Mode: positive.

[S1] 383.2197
medium [5-25%]: 338.303, 295.166 [C15H23N2O4+ loss of C4H8O2], 263.173, 212.094, 145.086 [C7H13O3+], 71.050 [C4H7O+]
strong [25-60%]: 383.219 [precursor], 193.134 [C11H17N2O+]
very strong [60-100%]: 365.207 [C19H29N2O5+ loss of H2O], 313.175 [C15H25N2O5+ loss of C4H6O]
Result: C19H31N2O6+; most likely C19H30N2O6 as [M+H]+. No structure assigned. Confidence 0.88. Observed at 1754 s.

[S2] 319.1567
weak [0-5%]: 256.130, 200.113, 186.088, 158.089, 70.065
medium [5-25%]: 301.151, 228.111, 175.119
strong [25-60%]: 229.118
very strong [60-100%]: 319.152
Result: Small ions: 70.065 C4H8N+. Formula: undetermined. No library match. Observed at 1472 s.

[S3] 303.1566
medium [5-25%]: 195.113 [C10H15N2O2+], 165.102 [C9H13N2O+], 136.098, 121.076 [C7H9N2+], 109.075 [C6H9N2+], 108.069, 82.064 [C5H8N+]
strong [25-60%]: 213.123 [C10H17N2O3+ loss of C3H6O3]
very strong [60-100%]: 123.092 [C7H11N2+], 122.084 [C7H10N2+•]
Result: Best ion formula, uncertain: C13H23N2O6+. Confidence 0.59. Observed at 1442 s.
Structure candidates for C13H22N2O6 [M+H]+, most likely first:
  CC(c1cnc(CC(O)C(O)CO)cn1)C(O)C(O)CO 21%
  CC(C(O)CO)C(O)c1cnc(CC(O)C(O)CO)cn1 7%
  CC(Cc1cnc(C(O)C(O)C(O)CO)cn1)C(O)CO 6%
  something else 66%

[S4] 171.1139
weak [0-5%]: 84.082, 81.067, 56.048
medium [5-25%]: 171.112 [precursor], 154.086 [C8H12NO2+ loss of NH3], 108.081 [C7H10N+ loss of CH5NO2], 57.058
very strong [60-100%]: 125.107 [C7H13N2+ loss of CH2O2]
Result: C8H15N2O2+; most likely C8H14N2O2 as [M+H]+. No structure assigned. Confidence 0.90. Observed at 1588 s.

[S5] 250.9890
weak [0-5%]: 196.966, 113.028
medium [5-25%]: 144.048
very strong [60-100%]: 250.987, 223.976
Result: Likely inorganic or metal-containing ion. Confidence 0.80. Observed at 1431 s.

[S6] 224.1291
medium [5-25%]: 224.131, 105.032 [C7H5O+], 91.055 [C7H7+], 77.038 [C6H5+], 60.082, 58.065 [C3H8N+]
strong [25-60%]: 165.055, 121.064 [C8H9O+], 79.054 [C6H7+]
very strong [60-100%]: 93.069 [C7H9+]
Result: Composition C12H18NO3+; not identified further. A better scan would help confirm this. Confidence 0.97. Observed at 1645 s.

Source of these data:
Organism: Mus musculus
MS platform: Agilent 6545 series quadrupole
Preparation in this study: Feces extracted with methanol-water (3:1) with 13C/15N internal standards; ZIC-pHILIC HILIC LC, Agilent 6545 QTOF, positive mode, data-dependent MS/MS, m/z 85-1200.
Material: feces
Strain: C57BL/6
Mouse group: B
Time: day 5
Project: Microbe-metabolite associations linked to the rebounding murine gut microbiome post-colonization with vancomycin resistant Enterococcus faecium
